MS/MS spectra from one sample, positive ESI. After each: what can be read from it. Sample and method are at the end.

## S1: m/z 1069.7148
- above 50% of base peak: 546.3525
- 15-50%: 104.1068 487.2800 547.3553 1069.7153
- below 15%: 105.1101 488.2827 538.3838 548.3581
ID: The ion is C52H108N2NaO14P2+. Some main peaks are unassigned, so the spectrum may be mixed. Retention time: 4.4 min.

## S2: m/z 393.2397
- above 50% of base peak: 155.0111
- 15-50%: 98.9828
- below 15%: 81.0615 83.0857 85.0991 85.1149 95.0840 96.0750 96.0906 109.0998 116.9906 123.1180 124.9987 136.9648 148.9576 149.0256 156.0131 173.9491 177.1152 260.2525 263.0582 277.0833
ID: Best ion formula, uncertain: C19H38O6P+. A better scan would help confirm this. Estimated probability 0.84. Retention time: 4.7 min.

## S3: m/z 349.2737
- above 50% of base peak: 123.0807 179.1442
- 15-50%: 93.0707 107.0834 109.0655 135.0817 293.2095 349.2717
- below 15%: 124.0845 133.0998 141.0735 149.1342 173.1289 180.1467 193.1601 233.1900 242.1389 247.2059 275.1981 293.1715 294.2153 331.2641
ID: Fragments: 293.2095 C18H29O3+, 247.2059 C17H27O+, 233.1900 C16H25O+, 123.0807 C8H11O+, 109.0655 C7H9O+, 93.0707 C7H9+. The ion is C22H37O3+. Retention time: 4.5 min.

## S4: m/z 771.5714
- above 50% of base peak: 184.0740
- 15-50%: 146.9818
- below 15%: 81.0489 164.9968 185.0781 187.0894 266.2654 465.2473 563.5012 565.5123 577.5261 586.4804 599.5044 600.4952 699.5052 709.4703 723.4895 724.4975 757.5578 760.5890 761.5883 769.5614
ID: Best ion formula, uncertain: C43H81NO8P+. The selected precursor is its M+1 isotope peak. Estimated probability 0.56. Retention time: 5.5 min.

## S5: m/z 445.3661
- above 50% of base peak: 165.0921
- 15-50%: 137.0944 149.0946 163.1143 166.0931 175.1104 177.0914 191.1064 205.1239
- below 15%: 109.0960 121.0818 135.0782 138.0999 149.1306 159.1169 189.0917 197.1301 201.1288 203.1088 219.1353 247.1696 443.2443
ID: Best ion formula, uncertain: C29H49O3+. Retention time: 6.0 min.

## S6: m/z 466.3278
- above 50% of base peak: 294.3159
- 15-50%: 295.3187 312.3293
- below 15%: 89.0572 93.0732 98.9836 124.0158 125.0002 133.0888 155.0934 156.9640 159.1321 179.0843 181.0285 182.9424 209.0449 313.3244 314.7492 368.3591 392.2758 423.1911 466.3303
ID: Probably LPE O-18:1, C23H48NO6P, as [M+H]+. Estimated probability 0.76. Retention time: 4.5 min.

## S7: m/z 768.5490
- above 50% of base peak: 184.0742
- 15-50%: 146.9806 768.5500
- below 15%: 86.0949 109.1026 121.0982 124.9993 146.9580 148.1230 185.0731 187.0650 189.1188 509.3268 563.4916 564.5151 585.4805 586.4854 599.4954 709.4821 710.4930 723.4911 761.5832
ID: Best ion formula, uncertain: C43H79NO8P+. Retention time: 5.7 min.

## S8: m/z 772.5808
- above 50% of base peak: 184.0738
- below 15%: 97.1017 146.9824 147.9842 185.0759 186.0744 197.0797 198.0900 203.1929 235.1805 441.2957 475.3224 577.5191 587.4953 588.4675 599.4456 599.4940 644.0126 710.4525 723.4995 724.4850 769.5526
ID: C43H83NO8P+; most likely C43H82NO8P as [M+H]+. No structure assigned. Likely class: Glycerophospholipids. Estimated probability 0.76. Retention time: 5.3 min.

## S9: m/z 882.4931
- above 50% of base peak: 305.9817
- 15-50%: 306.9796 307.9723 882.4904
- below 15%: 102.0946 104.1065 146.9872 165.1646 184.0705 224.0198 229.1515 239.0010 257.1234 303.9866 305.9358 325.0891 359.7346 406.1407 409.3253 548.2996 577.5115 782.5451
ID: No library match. No confident formula. Low-mass fragments fit 165.1646 C12H21+, 104.1065 C5H14NO+. Retention time: 4.8 min.

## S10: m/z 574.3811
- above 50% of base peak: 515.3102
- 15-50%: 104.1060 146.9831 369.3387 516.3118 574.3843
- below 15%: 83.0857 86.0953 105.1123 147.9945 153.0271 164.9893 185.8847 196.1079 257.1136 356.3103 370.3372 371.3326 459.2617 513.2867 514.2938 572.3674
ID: C28H58NNaO7P+; most likely C28H58NO7P as [M+Na]+. No structure assigned. Likely class: Glycerophospholipids. Estimated probability 0.92. Retention time: 4.6 min.

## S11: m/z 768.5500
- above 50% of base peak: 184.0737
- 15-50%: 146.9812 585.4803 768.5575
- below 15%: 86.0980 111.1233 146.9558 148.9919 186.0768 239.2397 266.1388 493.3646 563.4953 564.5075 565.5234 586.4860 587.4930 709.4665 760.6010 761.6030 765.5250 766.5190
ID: Best ion formula, uncertain: C43H79NO8P+. Estimated probability 0.52. Retention time: 5.2 min.

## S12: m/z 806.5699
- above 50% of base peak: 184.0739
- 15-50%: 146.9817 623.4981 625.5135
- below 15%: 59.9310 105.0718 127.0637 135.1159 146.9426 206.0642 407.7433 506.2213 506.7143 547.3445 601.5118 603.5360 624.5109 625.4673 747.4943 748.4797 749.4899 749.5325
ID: C46H81NO8P+; most likely C46H80NO8P as [M+H]+. No structure assigned. Likely class: Glycerophospholipids. Estimated probability 0.88. Retention time: 5.2 min.

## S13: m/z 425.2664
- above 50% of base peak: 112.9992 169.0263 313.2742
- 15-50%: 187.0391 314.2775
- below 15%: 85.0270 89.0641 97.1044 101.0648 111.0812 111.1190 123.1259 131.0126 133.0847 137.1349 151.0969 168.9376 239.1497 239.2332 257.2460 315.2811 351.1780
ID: Tentatively CCCCCCCCCCCCCCCC(=O)OCC(O)COP(=O)(O)OC or a related isomer (C20H41O7P, [M+H]+). Estimated probability 0.56. Retention time: 4.5 min.
Structure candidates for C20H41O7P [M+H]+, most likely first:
  CCCCCCCCCCCCCCCC(=O)OCC(O)COP(=O)(O)OC: 56%
  CCCCCCCCCCCCCCCC(=O)OC(CO)COP(=O)(O)OC (in silico): 5%
  none of these: 39%

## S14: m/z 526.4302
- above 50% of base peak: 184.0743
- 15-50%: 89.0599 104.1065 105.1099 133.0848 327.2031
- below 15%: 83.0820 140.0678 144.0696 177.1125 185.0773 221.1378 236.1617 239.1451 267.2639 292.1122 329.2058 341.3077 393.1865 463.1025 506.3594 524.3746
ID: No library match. No confident formula. Low-mass fragments fit 104.1065 C5H14NO+, 89.0599 C4H9O2+. Retention time: 4.9 min.

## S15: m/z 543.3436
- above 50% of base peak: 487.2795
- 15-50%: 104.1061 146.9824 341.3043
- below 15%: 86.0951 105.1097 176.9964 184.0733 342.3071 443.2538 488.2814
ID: Best ion formula, uncertain: C27H53NaO7P+. Another ion of the same compound would help confirm this. Estimated probability 0.80. Retention time: 4.4 min.

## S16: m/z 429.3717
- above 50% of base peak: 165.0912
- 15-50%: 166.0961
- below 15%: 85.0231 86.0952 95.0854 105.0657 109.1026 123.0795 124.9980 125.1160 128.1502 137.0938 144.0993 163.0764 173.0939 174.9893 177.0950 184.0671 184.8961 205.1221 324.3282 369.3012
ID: The ion is C29H49O2+. A better scan would help confirm this. Estimated probability 0.97. Retention time: 4.6 min.

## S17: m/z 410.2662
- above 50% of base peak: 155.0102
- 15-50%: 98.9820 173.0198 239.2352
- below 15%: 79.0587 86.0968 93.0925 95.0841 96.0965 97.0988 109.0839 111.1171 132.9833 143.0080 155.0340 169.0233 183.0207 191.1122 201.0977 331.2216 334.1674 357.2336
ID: Assigned ions: 173.0198 C3H10O6P+, 155.0102 C3H8O5P+. Likely CPA(16:0/0:0), CCCCCCCCCCCCCCCC(=O)OCC1COP(=O)(O)O1 or a close isomer (C19H37O6P, [M+NH4]+). Estimated probability 0.70. Retention time: 4.7 min.
Structure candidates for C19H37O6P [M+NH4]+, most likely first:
  CPA(16:0/0:0), CCCCCCCCCCCCCCCC(=O)OCC1COP(=O)(O)O1: 70%
  none of these: 30%

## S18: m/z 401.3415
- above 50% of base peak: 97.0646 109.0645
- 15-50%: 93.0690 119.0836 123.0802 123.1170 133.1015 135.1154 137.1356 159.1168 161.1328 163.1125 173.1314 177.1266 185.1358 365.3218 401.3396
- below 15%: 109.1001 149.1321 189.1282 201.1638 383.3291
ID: C27H45O2+; most likely C27H44O2 as [M+H]+. No structure assigned. Likely class: Steroids and steroid derivatives. Estimated probability 0.88. Retention time: 5.8 min.
Structure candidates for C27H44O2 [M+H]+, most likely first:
  CC(C)CC(O)CC(C)C1CCC2C3CCC4=CC(=O)CCC4(C)C3CCC12C: 35%
  CC(C)CCCC(C)C1(O)CCC2C3CCC4=CC(=O)CCC4(C)C3CCC21C: 7%
  3-oxocholest-4-en-26-ol, CC(CO)CCCC(C)C1CCC2C3CCC4=CC(=O)CCC4(C)C3CCC12C: 5%
  none of these: 53%

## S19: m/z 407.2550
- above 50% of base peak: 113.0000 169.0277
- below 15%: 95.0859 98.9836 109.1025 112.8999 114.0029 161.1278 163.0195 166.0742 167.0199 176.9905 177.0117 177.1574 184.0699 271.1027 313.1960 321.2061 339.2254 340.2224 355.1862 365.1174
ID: C20H40O6P+; most likely C20H39O6P as [M+H]+. No structure assigned. A better scan would help confirm this. Estimated probability 0.76. Retention time: 4.4 min.
Structure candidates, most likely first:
  CCCCCCCCCCCCCCCC(=O)OCC1COP(=O)(OC)O1 as [M+H]+ (in silico): 11%
  CCCCCCCCCCCCCCCC(=O)OCC(O)COP(=O)(O)OC as [M+H-H2O]+: 6%
  none of these: 83%

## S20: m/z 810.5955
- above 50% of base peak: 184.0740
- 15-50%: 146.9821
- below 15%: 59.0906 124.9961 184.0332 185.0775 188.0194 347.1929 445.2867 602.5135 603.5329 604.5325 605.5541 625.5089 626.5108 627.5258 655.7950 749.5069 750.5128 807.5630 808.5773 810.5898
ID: Main product ions: 603.5329 C39H71O4+, 184.0740 C5H15NO4P+. C46H85NO8P+; most likely C46H84NO8P as [M+H]+. No structure assigned. Likely class: Glycerophospholipids. Estimated probability 0.90. Retention time: 5.2 min.

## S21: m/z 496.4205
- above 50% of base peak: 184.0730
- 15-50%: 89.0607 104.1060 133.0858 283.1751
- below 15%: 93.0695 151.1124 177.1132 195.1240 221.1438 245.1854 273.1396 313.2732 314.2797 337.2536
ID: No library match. No confident formula. Low-mass fragments fit 151.1124 C10H15O+, 104.1060 C5H14NO+, 93.0695 C7H9+. Retention time: 5.4 min.

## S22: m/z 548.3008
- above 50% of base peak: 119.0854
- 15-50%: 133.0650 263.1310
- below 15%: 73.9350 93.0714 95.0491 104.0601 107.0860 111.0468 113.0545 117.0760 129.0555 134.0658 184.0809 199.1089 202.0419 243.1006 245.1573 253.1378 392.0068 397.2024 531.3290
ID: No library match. No confident formula. Low-mass fragments fit 129.0555 C6H9O3+, 119.0854 C9H11+, 107.0860 C8H11+. Retention time: 5.8 min.

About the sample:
Source: Mus musculus
Acquired on: impact
Material: feces
Genotype: ApoE knockout
Project: ApoE-Knockout Mice Hypoxia Antibiotics
Accession: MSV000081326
